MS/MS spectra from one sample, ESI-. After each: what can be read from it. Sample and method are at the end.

{"spectrum": "S1", "prec_mz": 413.1908, "charge": "1-", "energy": 21.5, "MZ": [70.002,70.006,146.047,163.033,194.015,295.118,297.837,308.790,391.658], "y": [6,45,12,8,100,5,6,6,5], "assignment": ["","","","C8H7N2S-","C8H6N2O2S-•","","","",""]}
Assignment: Best ion formula, uncertain: C23H29N2O3S-. Retention 10.8 min.
Chance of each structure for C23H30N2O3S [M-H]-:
0.15 Cc1ccc2nc(S(=O)(=O)Cc3cc(C(C)(C)C)c(O)c(C(C)(C)C)c3)[nH]c2c1 (in silico)
0.85 not listed

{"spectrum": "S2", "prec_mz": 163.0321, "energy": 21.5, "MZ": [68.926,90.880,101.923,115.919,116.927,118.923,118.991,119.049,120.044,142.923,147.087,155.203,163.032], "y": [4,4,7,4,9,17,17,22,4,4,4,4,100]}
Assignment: Likely inorganic or metal-containing ion. The spectrum may be mixed. Retention 9.4 min.

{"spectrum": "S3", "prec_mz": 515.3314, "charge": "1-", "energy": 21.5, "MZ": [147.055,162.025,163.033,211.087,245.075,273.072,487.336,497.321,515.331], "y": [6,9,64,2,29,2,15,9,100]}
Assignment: Mass differences fit H2O to 497.321, CO to 487.336. Retention 9.7 min.

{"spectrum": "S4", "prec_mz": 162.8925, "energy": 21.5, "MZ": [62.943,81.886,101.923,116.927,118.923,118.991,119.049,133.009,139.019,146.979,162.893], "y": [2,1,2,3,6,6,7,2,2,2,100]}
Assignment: Likely inorganic or metal-containing ion. This scan alone may not settle the call. The spectrum may be mixed. Retention 10.8 min.

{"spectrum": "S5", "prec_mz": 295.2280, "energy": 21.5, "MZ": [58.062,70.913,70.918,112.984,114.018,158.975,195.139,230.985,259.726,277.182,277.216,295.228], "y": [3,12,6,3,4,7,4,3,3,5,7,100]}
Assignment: Composition C18H31O3-; not identified further. Retention 9.3 min.

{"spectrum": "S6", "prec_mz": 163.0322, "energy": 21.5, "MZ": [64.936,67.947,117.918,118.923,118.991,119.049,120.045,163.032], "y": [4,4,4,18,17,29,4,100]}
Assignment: Likely inorganic or metal-containing ion. This scan alone may not settle the call. The spectrum may be mixed. Retention 10.0 min.

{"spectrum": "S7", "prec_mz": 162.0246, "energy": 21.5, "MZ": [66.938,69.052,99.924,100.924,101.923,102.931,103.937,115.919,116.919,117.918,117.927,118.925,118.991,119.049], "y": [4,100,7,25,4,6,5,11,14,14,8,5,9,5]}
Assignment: Likely inorganic or metal-containing ion. The spectrum may be mixed. Retention 9.8 min.

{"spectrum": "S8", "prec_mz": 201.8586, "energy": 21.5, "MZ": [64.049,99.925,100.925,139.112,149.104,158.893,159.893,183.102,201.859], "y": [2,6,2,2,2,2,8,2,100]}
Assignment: Likely inorganic or metal-containing ion. Retention 10.7 min.

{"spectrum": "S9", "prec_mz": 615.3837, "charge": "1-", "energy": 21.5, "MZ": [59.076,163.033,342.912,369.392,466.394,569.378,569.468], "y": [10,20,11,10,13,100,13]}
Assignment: Mass differences fit CH2O2 to 569.378. Formula candidates: C35H55N2O5S- 0.16. Retention 10.1 min.

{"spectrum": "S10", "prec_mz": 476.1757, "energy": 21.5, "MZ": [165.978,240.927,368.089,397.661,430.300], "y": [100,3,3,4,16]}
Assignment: Formula candidates: C24H30NO7S- 0.12. The spectrum may be mixed. Retention 9.9 min.

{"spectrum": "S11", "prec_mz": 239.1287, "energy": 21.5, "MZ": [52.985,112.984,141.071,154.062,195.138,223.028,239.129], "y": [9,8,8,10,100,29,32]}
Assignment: Mass differences fit CO2 to 195.138. Retention 10.2 min.

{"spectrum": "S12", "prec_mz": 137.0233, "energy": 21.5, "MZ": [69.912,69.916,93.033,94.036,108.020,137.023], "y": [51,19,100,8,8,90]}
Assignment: Mass differences fit CO2 to 93.033. The spectrum may be mixed. Retention 11.0 min.

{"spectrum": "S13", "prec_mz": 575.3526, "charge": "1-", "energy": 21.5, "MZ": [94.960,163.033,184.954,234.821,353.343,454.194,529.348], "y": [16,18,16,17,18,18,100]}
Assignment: Mass differences fit CH2O2 to 529.348. Formula candidates: C32H51N2O5S- 0.38. Retention 10.2 min.

{"spectrum": "S14", "prec_mz": 323.2230, "energy": 21.5, "MZ": [69.005,69.009,100.888,305.183,305.212,305.247,323.223], "y": [51,19,3,3,100,5,57], "assignment": ["","","","","C19H29O3- loss of H2O","","C19H31O4- (precursor)"]}
Assignment: Best ion formula, uncertain: C19H31O4-. Retention 10.2 min.

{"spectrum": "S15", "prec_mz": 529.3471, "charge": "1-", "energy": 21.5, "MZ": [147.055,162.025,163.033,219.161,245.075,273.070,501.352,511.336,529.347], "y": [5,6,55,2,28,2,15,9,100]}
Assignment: Mass differences fit H2O to 511.336, CO to 501.352. Retention 10.3 min.

{"spectrum": "S16", "prec_mz": 481.3691, "charge": "1-", "energy": 21.5, "MZ": [191.218,198.034,339.200,409.312,424.299,481.369], "y": [1,1,1,1,7,100], "assignment": ["","","","C28H41O2- loss of C4H8O","C28H40O3-•","C32H49O3- (precursor)"]}
Assignment: Best ion formula, uncertain: C32H49O3-. Retention 10.5 min.

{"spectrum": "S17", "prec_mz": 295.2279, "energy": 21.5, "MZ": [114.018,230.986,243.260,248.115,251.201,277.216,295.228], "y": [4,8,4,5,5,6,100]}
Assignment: Composition C18H31O3-; not identified further. Retention 10.1 min.

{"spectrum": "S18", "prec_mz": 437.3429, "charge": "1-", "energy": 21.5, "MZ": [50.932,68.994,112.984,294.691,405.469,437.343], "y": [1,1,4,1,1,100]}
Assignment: Best ion formula, uncertain: C30H45O2-. Retention 9.7 min.

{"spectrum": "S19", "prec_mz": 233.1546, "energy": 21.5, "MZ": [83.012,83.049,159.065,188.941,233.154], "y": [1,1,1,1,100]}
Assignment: Best ion formula, uncertain: C15H21O2-. Another ion of the same compound would help confirm this. Retention 9.6 min.

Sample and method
Organism or sample type: Solanum lycopersicum
MS platform: Thermo Q Exactive Plus Orbitrap
Method: C30 reversed phase, negative mode
Extract: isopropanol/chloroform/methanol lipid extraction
Material: roots
Strain: Moneymaker
Treatment: control (no waterlogging)
Dataset: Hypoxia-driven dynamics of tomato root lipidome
